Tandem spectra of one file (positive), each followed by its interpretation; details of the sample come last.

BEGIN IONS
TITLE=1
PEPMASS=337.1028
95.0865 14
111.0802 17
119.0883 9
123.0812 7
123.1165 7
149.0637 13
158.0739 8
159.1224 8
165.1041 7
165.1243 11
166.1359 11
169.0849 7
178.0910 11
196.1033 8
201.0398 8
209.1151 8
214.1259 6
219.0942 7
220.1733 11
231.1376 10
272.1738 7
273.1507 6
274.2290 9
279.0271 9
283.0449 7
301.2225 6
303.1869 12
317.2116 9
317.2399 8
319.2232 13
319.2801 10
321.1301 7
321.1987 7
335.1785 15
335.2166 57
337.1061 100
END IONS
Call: Tentative composition C18H18NaO5+. This ion alone may not settle the call. Eluted at 263 s.

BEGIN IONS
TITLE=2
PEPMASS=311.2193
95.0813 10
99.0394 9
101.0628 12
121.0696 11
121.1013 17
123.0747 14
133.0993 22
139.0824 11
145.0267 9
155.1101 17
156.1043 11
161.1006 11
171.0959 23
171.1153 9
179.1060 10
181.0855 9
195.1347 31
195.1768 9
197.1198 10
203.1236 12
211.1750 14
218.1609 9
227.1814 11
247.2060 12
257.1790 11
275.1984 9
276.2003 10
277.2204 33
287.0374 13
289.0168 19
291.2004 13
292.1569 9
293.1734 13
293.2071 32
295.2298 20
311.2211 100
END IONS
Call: Ion formula C18H31O4+; adduct and structure open. A better scan would help confirm this. Some main peaks are unassigned, so the spectrum may be mixed. Eluted at 265 s.

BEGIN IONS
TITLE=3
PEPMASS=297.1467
107.0496 100 C7H7O+
113.0962 5 C7H13O+
121.0665 8
123.0804 13 C8H11O+
133.0646 38 C9H9O+
133.1003 3
153.0954 16
156.9784 6
165.0919 2
173.0946 10 C12H13O+
181.0854 7 C10H13O3+
181.1189 5
191.1040 7
219.1073 9
237.2180 8
239.1333 9
239.2297 5
256.0822 8
257.2418 10
265.0893 15
277.2208 17
279.2010 6
281.2073 6
294.0331 8
295.1276 7
295.1899 22
295.2222 8
END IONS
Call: Likely formula C19H20O3 ([M+H]+, ion C19H21O3+). Eluted at 265 s.

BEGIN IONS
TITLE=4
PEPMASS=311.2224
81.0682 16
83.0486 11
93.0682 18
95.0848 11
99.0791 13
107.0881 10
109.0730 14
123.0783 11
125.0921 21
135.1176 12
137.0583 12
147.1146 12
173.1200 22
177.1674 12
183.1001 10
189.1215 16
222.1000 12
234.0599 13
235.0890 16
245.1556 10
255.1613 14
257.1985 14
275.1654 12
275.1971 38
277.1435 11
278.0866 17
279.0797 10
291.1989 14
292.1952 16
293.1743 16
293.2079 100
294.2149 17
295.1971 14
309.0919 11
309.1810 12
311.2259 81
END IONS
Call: Neutral losses: C4H8 to 255.1613. Small ions: 135.1176 C10H15+. No confident formula. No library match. Eluted at 266 s.

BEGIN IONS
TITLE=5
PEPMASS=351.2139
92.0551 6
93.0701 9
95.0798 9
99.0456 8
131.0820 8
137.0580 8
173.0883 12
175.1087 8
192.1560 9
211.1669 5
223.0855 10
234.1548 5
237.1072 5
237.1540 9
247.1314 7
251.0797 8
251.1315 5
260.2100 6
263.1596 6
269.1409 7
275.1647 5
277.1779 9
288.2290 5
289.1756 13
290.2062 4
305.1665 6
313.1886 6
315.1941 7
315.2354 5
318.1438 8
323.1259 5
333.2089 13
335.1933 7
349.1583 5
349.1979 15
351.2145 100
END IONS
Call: Tentative composition C20H31O5+. A better scan would help confirm this. Eluted at 267 s.

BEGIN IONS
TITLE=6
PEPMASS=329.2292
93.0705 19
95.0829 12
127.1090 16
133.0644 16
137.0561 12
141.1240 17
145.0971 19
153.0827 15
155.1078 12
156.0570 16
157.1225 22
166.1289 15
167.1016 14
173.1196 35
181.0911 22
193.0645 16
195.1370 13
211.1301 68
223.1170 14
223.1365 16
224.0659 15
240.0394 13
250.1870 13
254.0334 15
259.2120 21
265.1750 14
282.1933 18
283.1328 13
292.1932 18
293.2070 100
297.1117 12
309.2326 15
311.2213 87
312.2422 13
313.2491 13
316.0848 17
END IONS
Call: Ion formula C18H33O5+; adduct and structure open. A better scan would help confirm this. Some main peaks are unassigned, so the spectrum may be mixed. Eluted at 268 s.

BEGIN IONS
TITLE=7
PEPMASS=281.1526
97.1004 3 C7H13+
99.0382 4
99.0783 3
107.0471 4
109.0233 4
117.0674 9
119.0850 3 C9H11+
133.0645 21 C9H9O+
138.1019 4
141.1637 3
147.0773 7
155.1820 3
163.0734 3
163.1492 3
168.0606 3
173.0985 3
187.1157 5
199.0692 4
203.0289 3
205.1200 4
211.0746 42 C14H11O2+ loss of C5H10
211.1160 3
212.0784 5
213.0872 4
216.1304 3
217.0840 3
224.0794 4
225.0865 8
226.0879 3
234.1403 3
245.2219 5
253.1208 3 C17H17O2+ loss of C2H4
263.1519 5
265.1752 3
265.2495 3
281.1529 100 precursor
END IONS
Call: Likely formula C19H20O2 ([M+H]+, ion C19H21O2+). Eluted at 273 s.
Ranked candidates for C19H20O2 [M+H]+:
4-O-Methylhonokiol, C=CCc1ccc(O)c(-c2ccc(OC)c(CC=C)c2)c1: 0.31
C=CCc1c(O)cccc1Cc1cccc(O)c1CC=C: 0.08
Oc1ccc2cc1Oc1ccc(cc1)CC=CCCCC2: 0.06
other: 0.55

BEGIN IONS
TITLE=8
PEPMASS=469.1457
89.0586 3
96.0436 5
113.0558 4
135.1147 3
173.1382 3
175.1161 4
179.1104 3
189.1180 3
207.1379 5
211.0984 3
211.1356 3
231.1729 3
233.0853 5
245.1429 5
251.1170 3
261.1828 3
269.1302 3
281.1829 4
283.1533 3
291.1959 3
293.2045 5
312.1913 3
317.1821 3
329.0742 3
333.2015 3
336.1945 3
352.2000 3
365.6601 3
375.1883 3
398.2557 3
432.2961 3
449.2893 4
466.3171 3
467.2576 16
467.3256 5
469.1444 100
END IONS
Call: Small ions: 173.1382 C7H17N4O+, 89.0586 C4H9O2+. Possible markers: 89.0586 (polyethylene glycol unit). No confident formula. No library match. Eluted at 277 s.

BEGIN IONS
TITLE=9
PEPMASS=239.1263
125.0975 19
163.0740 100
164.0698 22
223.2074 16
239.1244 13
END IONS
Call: Tentative composition C11H20NaO4+. A better scan would help confirm this. Eluted at 278 s.

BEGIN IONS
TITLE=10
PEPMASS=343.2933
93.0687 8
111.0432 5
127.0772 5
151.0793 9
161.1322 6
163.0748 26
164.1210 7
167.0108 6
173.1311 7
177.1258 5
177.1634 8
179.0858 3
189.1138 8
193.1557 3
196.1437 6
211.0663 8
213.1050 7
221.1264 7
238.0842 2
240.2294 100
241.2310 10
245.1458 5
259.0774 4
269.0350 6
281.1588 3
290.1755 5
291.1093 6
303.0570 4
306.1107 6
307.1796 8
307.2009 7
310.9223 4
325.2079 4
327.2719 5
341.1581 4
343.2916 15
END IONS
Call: Tentative composition C19H39N2O3+. A better scan would help confirm this. Some main peaks are unassigned, so the spectrum may be mixed. Eluted at 279 s.

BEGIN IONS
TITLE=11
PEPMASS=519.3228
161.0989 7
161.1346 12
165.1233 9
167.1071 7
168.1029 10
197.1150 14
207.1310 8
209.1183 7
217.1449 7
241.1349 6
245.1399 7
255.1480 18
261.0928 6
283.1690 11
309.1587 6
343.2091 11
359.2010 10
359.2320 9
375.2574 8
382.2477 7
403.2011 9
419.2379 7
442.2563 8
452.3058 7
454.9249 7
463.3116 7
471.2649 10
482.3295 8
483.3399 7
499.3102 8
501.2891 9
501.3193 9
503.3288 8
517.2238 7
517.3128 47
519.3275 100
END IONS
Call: Formula candidates: C29H47N2O4S+, score 0.09. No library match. Eluted at 279 s.

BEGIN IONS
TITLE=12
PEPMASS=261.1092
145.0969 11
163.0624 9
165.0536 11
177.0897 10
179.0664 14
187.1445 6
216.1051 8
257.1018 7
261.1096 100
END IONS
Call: Tentative composition C13H18NaO4+. Eluted at 280 s.

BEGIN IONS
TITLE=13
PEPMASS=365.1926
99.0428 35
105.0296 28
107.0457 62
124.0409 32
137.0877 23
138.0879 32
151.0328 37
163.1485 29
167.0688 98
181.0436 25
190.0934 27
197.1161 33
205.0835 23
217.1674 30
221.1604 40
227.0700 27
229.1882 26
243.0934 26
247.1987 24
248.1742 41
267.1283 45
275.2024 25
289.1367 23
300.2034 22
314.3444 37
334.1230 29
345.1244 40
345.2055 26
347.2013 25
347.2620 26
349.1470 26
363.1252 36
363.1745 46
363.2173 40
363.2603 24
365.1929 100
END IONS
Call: Small ions: 163.1485 C12H19+. No confident formula. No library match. Eluted at 281 s.

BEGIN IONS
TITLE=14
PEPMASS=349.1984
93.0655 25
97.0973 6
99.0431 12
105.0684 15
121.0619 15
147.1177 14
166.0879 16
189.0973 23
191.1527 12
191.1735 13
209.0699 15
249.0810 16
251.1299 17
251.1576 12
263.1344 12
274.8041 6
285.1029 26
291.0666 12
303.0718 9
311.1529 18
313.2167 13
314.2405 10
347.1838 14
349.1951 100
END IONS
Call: Tentative composition C18H30NaO5+. This ion alone may not settle the call. Eluted at 284 s.

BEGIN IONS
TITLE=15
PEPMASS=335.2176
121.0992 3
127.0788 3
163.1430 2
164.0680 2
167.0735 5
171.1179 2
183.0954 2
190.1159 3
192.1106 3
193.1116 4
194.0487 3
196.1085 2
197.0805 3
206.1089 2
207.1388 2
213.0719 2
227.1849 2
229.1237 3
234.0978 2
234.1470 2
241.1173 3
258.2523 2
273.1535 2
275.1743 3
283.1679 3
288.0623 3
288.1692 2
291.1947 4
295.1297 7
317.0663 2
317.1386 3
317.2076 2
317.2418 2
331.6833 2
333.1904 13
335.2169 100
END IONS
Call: Tentative composition C18H32NaO4+. A better scan would help confirm this. Eluted at 286 s.

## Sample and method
Mass spectrometer: maXis
This injection: run type: blank
Dataset: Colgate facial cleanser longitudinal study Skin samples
Tags: Facial cleanser, skin, temporal
MassIVE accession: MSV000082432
